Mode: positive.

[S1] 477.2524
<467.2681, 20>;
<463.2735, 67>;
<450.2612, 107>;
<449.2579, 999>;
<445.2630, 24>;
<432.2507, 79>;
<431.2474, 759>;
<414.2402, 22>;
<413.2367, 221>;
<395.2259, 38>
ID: Mass differences fit CO to 449.2579, CH2O2 to 431.2474, CH2O2 + H2O to 413.2367. Tentative formulas, best first: C24H37N4O4S+, score 0.18; C25H38N2O5P+, score 0.09. Retention time: 10.6 min.

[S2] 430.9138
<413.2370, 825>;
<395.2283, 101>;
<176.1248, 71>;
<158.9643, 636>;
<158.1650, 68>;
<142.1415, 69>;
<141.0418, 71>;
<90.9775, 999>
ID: Likely inorganic or metal-containing ion. A better scan would help confirm this. (p = 0.78). Retention time: 10.5 min.

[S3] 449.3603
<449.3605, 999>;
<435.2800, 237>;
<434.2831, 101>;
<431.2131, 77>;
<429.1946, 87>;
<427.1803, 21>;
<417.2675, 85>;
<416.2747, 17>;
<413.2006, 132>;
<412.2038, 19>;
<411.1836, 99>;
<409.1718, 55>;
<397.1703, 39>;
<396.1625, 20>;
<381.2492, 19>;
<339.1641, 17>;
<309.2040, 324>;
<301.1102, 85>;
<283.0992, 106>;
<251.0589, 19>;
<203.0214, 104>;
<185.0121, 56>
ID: Composition C26H50NaO4+; not identified further. A better scan would help confirm this. Retention time: 10.6 min.

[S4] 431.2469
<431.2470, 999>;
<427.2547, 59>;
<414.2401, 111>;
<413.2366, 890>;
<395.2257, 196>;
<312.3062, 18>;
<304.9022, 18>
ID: Mass differences fit H2O to 413.2366, 2 H2O to 395.2257. Tentative formulas, best first: C25H36ClN2O2+, score 0.12. Retention time: 10.6 min.

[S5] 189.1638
<189.1648, 84> "C14H21+ precursor";
<147.1176, 95> "C11H15+ (C3H6 lost)";
<133.1023, 359> "C10H13+ (C4H8 lost)";
<131.0862, 62> "C10H11+ (C4H10 lost)";
<119.0865, 345> "C9H11+ (C5H10 lost)";
<109.1020, 120> "C8H13+ (C6H8 lost)";
<107.0865, 268> "C8H11+ (C6H10 lost)";
<105.0701, 410> "C8H9+ (C6H12 lost)";
<102.9707, 60>;
<95.0858, 557> "C7H11+ (C7H10 lost)";
<93.0707, 418> "C7H9+ (C7H12 lost)";
<93.0372, 73>;
<91.0550, 377> "C7H7+ (C7H14 lost)";
<84.9599, 999>;
<81.0705, 223> "C6H9+";
<79.0545, 64> "C6H7+";
<78.9904, 67>
ID: Composition C14H21+; not identified further. (p = 0.99). Retention time: 10.6 min.

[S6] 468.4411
<468.4418, 138> "C29H58NO3+ precursor";
<369.3562, 100>;
<368.3529, 999> "C23H46NO2+";
<328.3214, 100> "C20H42NO2+";
<312.2982, 53>;
<311.2949, 642> "C20H39O2+";
<123.1171, 54> "C9H15+";
<102.0916, 180> "C5H12NO+";
<85.0651, 24>
ID: Tentatively CCCCCCCCCCCCCCCCCC(=O)OCCN1C(C)(C)CC(O)CC1(C)C or a related isomer (C29H57NO3, [M+H]+). Likely class: Fatty Acyls. (p = 0.63). Retention time: 10.4 min.
Chance of each structure for C29H57NO3 [M+H]+: CCCCCCCCCCCCCCCCCC(=O)OCCN1C(C)(C)CC(O)CC1(C)C 63% | none of these 37%

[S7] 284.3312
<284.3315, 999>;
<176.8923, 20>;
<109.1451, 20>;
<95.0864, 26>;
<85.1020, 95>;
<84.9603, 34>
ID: Composition C19H42N+; not identified further. Retention time: 10.5 min.

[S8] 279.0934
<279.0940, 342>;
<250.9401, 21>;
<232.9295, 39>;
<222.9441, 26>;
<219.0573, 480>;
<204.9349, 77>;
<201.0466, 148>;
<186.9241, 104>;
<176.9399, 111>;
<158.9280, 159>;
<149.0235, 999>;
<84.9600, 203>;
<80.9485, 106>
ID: Composition C18H16OP+; not identified further. Some main peaks are unassigned, so the spectrum may be mixed. Retention time: 10.4 min.

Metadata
MS platform: Thermo Fusion
Run type: standard
Material: metabolite standards
Dataset: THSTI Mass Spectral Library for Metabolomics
Tags: metabolomics, standards
